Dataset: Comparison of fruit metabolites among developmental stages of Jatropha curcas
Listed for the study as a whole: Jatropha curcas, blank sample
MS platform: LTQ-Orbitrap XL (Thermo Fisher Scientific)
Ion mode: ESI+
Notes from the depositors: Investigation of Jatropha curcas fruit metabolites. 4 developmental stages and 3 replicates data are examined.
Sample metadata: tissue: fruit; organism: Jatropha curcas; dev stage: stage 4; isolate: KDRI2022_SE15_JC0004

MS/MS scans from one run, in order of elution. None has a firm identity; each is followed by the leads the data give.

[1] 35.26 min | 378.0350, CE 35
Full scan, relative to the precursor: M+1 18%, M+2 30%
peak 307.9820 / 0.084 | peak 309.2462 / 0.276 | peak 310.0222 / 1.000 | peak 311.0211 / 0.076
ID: Reads as inorganic or metal-containing ion. A better scan would help confirm this.

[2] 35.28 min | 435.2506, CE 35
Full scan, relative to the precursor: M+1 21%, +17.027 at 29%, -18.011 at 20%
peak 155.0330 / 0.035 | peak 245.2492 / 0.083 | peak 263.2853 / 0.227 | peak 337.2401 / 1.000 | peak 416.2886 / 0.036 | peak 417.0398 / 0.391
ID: A weak lead: LPA 18:2, C21H39O7P, [M+H]+. A better scan would help confirm this.
Peak formulas, by exact mass: 245.2492 C15H33O2+ | 337.2401 C20H33O4+ (loss of CH7O3P)

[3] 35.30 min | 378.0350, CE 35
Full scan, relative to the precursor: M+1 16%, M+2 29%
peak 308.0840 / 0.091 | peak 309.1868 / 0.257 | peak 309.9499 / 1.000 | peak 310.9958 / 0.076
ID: Reads as inorganic or metal-containing ion. A better scan would help confirm this.

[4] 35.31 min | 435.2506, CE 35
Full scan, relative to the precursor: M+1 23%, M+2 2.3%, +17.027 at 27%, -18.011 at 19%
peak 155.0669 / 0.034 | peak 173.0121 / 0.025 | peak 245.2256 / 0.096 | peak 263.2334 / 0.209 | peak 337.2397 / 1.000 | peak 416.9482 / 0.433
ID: Probably LPA 18:2, C21H39O7P, as [M+H]+. A better scan would help confirm this.
Peak formulas, by exact mass: 245.2256 C18H29+ | 337.2397 C20H33O4+ (loss of CH7O3P)

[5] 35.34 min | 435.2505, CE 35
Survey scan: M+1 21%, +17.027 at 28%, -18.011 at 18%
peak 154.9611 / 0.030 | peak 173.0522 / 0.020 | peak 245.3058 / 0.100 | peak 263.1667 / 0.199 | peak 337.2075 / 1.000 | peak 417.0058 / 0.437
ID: Best ion formula, uncertain: C21H40O7P+. A better scan would help confirm this. Much of the strong signal is not assigned to this ion.

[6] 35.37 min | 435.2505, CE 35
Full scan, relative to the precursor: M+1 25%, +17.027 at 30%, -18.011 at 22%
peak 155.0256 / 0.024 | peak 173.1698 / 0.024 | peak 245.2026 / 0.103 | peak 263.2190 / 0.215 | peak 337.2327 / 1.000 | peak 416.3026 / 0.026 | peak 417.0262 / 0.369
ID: Best ion formula, uncertain: C21H40O7P+. A better scan would help confirm this.

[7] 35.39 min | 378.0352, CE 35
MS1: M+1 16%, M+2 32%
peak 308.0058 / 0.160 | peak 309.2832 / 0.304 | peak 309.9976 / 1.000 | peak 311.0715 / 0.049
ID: Reads as inorganic or metal-containing ion. A better scan would help confirm this.

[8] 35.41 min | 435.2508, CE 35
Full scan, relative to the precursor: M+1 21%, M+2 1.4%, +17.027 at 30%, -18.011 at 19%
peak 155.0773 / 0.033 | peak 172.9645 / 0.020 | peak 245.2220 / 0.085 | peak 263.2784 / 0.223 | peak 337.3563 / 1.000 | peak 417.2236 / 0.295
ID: Best ion formula, uncertain: C21H40O7P+. A better scan would help confirm this. Much of the strong signal is not assigned to this ion.
